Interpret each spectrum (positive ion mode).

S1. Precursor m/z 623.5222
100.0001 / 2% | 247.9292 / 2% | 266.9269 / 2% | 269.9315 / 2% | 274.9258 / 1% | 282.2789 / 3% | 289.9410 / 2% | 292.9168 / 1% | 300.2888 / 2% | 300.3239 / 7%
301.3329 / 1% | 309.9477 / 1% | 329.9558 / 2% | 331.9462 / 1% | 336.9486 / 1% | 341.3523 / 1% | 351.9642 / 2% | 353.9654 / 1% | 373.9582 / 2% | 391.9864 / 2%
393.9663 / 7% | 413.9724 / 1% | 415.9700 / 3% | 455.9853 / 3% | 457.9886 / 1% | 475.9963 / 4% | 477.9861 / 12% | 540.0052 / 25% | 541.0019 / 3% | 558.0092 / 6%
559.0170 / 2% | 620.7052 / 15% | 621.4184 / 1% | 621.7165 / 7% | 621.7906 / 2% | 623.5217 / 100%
Reads as inorganic or metal-containing ion. (p = 0.80). RT 10.4 min.

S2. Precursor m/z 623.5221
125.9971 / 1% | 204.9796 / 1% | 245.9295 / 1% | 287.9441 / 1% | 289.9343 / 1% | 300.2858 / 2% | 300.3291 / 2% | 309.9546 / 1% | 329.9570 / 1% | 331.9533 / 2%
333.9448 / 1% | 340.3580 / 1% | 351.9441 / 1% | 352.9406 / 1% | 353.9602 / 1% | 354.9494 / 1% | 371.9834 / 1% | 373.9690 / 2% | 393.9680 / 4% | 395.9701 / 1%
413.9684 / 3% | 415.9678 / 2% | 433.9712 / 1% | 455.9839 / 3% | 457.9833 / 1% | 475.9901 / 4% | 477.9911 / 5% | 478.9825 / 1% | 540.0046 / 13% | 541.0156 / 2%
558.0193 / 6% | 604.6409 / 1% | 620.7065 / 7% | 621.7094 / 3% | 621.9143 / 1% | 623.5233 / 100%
Reads as inorganic or metal-containing ion. (p = 0.80). RT 10.4 min.

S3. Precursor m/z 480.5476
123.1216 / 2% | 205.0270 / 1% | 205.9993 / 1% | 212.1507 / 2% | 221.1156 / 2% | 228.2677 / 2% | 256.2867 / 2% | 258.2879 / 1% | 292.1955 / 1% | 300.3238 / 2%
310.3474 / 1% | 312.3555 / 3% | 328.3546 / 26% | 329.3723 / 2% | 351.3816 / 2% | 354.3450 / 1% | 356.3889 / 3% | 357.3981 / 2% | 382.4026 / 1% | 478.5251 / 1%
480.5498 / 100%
Tentative composition C33H70N+. A better scan would help confirm this. RT 9.9 min.

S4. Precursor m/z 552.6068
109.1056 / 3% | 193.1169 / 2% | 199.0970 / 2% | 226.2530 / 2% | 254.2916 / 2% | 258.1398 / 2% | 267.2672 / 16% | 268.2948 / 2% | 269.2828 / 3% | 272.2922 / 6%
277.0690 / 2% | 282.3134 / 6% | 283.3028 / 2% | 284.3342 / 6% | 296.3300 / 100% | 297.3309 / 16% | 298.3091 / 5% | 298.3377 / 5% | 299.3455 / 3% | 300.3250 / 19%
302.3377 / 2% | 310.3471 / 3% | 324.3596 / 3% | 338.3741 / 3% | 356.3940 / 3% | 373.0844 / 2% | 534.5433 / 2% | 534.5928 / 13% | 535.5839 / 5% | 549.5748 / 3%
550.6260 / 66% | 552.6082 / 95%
Main product ions: 535.5839 C37H75O+, 284.3342 C19H42N+. Tentative composition C37H78NO+. RT 10.6 min.

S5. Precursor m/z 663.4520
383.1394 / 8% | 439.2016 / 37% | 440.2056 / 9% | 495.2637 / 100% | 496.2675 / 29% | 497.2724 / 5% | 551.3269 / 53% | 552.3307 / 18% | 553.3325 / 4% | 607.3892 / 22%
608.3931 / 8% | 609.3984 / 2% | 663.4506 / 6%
Tentative composition C42H64O4P+. This ion alone may not settle the call. RT 10.2 min.

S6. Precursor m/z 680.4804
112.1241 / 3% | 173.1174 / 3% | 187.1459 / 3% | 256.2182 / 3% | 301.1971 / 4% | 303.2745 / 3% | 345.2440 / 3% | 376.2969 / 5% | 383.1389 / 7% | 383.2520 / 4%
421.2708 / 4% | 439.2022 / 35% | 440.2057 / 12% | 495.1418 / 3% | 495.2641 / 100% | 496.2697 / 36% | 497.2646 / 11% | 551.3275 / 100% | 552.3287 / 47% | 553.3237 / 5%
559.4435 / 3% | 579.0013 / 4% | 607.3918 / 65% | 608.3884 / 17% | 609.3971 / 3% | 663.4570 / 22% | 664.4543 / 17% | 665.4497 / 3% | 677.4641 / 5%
Neutral losses: NH3 to 663.4570. Tentative composition C42H67NO4P+. RT 10.3 min.

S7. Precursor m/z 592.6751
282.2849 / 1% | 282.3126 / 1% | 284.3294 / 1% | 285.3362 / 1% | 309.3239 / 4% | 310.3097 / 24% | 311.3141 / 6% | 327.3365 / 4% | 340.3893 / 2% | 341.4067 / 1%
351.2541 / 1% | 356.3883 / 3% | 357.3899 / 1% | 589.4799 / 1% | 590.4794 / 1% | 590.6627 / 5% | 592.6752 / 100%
Tentative composition C41H86N+. RT 9.4 min.

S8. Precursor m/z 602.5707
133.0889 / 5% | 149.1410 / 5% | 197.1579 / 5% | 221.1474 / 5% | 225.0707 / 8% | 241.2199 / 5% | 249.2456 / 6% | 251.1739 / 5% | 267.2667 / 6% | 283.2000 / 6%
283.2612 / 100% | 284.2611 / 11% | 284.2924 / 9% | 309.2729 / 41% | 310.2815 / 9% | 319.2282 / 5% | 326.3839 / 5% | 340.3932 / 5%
Tentative composition C36H76NO5+. A better scan would help confirm this. RT 10.6 min.

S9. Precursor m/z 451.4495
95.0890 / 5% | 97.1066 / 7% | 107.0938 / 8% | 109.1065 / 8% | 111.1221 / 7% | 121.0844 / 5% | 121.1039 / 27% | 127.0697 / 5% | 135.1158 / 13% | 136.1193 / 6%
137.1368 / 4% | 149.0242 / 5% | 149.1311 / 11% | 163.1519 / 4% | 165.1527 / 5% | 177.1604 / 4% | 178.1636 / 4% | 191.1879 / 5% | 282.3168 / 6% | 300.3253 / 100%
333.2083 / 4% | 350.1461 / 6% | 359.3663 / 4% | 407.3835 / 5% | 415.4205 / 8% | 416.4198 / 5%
Tentative composition C30H59O2+. A better scan would help confirm this. Some main peaks are unassigned, so the spectrum may be mixed. RT 9.6 min.

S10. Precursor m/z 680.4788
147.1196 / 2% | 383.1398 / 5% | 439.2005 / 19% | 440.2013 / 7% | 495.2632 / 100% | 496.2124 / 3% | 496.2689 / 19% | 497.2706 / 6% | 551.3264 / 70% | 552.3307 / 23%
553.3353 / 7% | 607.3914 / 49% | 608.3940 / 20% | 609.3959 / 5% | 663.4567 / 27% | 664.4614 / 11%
Neutral losses: NH3 to 663.4567. Ion formula C42H67NO4P+; adduct and structure open. A better scan would help confirm this. RT 10.2 min.

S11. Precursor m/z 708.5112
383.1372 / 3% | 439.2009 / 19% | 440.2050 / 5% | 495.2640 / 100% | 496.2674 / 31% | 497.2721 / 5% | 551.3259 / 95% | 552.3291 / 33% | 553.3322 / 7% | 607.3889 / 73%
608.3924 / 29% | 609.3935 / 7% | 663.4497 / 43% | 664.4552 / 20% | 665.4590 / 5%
Tentative formulas, best first: C37H75NO9P+ (87% of fragment height). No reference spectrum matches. RT 10.3 min.

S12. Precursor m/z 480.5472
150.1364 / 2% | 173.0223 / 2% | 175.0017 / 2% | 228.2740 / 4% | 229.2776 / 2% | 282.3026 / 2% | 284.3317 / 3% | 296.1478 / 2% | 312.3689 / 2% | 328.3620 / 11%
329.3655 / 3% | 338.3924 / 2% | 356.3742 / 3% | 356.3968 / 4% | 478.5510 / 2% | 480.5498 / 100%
Tentative composition C33H70N+. A better scan would help confirm this. RT 10.2 min.

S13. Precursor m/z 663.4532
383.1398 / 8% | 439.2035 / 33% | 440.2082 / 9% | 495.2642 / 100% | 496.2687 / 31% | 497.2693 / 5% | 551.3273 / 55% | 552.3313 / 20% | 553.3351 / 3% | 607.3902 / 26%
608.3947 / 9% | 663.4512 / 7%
Tentative composition C42H64O4P+. This ion alone may not settle the call. RT 10.2 min.

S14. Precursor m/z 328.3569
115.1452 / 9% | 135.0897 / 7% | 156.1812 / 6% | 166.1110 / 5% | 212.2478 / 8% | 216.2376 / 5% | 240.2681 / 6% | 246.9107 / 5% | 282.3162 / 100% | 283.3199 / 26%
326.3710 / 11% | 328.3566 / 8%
Neutral losses: C2H6O to 282.3162. C21H46NO+; most likely C21H45NO as [M+H]+. No structure assigned. A better scan would help confirm this. (p = 0.84). RT 10.1 min.

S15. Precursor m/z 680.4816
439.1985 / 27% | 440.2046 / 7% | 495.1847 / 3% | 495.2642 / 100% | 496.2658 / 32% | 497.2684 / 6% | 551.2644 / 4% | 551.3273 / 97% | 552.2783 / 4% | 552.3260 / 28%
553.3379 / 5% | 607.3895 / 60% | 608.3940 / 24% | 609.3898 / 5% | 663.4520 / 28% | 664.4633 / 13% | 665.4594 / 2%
Tentative composition C42H67NO4P+. A better scan would help confirm this. RT 10.3 min.

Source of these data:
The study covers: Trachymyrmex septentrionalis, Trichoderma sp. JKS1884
MS platform: maXis
Material: fungus garden
Treatment: Trichoderma sp. JKS1884
Time: day 4
Extract: dichloromethane:methanol 2:1
Data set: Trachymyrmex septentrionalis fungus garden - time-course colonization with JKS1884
